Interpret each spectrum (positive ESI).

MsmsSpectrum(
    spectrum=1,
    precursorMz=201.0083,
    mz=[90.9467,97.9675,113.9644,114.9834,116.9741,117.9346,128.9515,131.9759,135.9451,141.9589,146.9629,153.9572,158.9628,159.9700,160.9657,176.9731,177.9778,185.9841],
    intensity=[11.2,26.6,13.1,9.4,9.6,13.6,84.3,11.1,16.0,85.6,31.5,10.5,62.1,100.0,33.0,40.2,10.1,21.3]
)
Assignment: Reads as inorganic or metal-containing ion. Estimated probability 0.80. RT 14.9 min.

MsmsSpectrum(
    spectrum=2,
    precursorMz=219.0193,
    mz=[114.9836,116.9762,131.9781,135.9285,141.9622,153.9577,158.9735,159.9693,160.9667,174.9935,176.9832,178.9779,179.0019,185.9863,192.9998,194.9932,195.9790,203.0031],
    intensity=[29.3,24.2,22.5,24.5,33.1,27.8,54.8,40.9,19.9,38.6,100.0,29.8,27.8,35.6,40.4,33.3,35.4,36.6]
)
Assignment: Reads as inorganic or metal-containing ion. Estimated probability 0.65. RT 14.9 min.

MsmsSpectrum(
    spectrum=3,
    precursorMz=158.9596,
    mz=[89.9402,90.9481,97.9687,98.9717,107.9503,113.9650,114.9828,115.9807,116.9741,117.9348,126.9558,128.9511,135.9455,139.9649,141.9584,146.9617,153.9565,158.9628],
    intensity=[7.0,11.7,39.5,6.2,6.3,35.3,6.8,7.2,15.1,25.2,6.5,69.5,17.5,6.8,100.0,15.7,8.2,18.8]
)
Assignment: Reads as inorganic or metal-containing ion. Estimated probability 0.80. RT 15.0 min.

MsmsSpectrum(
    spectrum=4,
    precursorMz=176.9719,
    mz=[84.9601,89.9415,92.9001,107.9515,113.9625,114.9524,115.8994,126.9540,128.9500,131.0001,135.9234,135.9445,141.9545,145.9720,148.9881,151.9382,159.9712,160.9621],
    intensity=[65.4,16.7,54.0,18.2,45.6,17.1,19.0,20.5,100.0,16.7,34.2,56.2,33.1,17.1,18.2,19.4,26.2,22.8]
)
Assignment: Reads as inorganic or metal-containing ion. Estimated probability 0.65. RT 15.0 min.

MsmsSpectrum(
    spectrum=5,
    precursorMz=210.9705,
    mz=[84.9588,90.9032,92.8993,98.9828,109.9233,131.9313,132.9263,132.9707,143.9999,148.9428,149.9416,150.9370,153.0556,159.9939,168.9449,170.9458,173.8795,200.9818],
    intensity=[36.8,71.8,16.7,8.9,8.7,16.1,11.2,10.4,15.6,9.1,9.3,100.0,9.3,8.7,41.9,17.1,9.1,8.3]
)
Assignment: Reads as inorganic or metal-containing ion. Estimated probability 0.65. RT 15.0 min.

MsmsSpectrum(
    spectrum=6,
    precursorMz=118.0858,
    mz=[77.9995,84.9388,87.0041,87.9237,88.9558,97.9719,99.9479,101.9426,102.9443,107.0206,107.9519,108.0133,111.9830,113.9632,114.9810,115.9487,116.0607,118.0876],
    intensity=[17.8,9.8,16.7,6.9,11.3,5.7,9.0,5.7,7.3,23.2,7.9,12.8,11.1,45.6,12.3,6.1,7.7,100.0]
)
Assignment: Best ion formula, uncertain: C5H12NO2+. A better scan would help confirm this. Some main peaks are unassigned, so the spectrum may be mixed. RT 15.0 min.

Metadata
Species: Homo sapiens
MS platform: maXis 4G
Preparation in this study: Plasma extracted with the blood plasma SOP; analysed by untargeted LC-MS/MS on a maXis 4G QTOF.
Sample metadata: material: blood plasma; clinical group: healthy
Title: Nobel twin study blood plasma
Tags: blood, serum, twins, NAFLD, Cirrhosis
